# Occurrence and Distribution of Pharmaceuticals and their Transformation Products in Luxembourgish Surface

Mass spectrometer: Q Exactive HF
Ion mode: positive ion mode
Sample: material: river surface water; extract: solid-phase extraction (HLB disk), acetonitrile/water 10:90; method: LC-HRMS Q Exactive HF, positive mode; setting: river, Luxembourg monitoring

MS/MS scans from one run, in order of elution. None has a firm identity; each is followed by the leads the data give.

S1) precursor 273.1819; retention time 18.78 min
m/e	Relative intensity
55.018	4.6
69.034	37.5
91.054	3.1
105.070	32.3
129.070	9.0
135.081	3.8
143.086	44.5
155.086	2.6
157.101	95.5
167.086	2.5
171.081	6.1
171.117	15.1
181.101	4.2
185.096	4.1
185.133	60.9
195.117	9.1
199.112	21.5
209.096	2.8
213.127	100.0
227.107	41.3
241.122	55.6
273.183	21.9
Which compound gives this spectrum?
Best ion formula, uncertain: C16H26NaO2+. Another ion of the same compound would help confirm this. Some main peaks are unassigned, so the spectrum may be mixed.

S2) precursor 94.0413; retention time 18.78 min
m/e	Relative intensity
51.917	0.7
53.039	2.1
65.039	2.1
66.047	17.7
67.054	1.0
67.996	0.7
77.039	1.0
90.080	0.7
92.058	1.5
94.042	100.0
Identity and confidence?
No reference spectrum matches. No confident formula. Neutral losses: CO to 66.047. Fragments with one fitting formula: 77.039 C6H5+, 65.039 C5H5+, 53.039 C4H5+.

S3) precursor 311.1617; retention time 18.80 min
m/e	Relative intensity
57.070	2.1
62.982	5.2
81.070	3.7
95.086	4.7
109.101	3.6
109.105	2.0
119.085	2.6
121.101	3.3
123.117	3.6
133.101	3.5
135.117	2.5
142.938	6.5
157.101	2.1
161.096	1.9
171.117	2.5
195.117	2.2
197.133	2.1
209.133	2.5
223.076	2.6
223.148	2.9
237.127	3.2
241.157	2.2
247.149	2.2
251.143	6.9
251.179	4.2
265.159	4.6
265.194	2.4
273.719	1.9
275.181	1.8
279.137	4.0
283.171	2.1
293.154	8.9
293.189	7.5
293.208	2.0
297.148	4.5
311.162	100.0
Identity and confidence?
Composition C18H24NaO3+; not identified further. Another ion of the same compound would help confirm this.
Assigned peaks: 57.070 C4H9+; 81.070 C6H9+; 95.086 C7H11+; 109.101 C8H13+; 119.085 C9H11+; 121.101 C9H13+; 123.117 C9H15+; 133.101 C10H13+; 135.117 C10H15+; 157.101 C12H13+; 161.096 C11H13O+; 171.117 C13H15+; 195.117 C15H15+; 197.133 C15H17+; 209.133 C16H17+; 223.148 C17H19+ loss of CH5NaO3; 237.127 C17H17O+ loss of CH7NaO2; 241.157 C15H22NaO+ loss of C3H2O2; 251.143 C18H19O+ loss of H5NaO2; 279.137 C17H20NaO2+ loss of CH4O; 297.148 C17H22NaO3+ loss of CH2; 311.162 C18H24NaO3+ precursor
